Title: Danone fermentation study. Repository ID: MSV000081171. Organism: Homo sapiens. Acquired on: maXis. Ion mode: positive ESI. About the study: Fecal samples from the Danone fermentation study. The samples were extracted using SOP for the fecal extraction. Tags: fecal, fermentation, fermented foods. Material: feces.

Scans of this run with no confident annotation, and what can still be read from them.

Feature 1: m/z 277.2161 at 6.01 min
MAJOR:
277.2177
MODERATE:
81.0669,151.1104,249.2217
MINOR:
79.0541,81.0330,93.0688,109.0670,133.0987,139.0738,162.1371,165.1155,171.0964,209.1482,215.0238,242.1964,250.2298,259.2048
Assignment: Ion formula C18H29O2+; adduct and structure open.

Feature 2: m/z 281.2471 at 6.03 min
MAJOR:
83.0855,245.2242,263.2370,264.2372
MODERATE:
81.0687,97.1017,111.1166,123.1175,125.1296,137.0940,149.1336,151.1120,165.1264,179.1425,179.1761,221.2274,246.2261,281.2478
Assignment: Likely formula C18H32O2 ([M+H]+, ion C18H33O2+).

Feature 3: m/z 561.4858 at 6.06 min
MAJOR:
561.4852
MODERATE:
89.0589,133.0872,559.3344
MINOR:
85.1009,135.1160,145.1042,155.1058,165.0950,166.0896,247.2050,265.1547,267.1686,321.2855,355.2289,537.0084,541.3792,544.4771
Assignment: Ion formula probably C36H65O4+. A better scan would help confirm this.

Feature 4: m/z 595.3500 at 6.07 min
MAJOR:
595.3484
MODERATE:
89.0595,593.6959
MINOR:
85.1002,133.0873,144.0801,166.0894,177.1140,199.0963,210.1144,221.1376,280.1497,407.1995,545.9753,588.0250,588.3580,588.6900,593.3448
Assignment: By mass alone: 144.0801 C10H10N+, 89.0595 C4H9O2+, 85.1002 C6H13+.

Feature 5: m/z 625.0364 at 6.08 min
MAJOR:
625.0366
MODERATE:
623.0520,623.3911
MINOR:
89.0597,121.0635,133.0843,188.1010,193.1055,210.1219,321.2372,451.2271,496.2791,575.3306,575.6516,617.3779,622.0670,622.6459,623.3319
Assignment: By mass alone: 89.0597 C4H9O2+.

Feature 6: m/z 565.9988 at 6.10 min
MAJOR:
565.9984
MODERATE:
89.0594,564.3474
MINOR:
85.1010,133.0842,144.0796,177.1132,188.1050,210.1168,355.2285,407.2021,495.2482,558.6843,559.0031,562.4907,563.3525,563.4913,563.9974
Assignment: By mass alone: 89.0594 C4H9O2+, 85.1010 C6H13+.

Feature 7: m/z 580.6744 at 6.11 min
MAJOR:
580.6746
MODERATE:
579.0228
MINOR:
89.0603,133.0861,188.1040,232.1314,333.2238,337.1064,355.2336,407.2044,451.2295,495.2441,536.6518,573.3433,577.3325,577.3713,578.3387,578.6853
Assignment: By mass alone: 133.0861 C6H13O3+, 89.0603 C4H9O2+.

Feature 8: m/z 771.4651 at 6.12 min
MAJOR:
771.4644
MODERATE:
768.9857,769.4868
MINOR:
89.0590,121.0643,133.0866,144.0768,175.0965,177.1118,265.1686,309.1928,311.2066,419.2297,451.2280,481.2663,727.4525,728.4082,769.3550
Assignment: By mass alone: 133.0866 C6H13O3+, 89.0590 C4H9O2+.
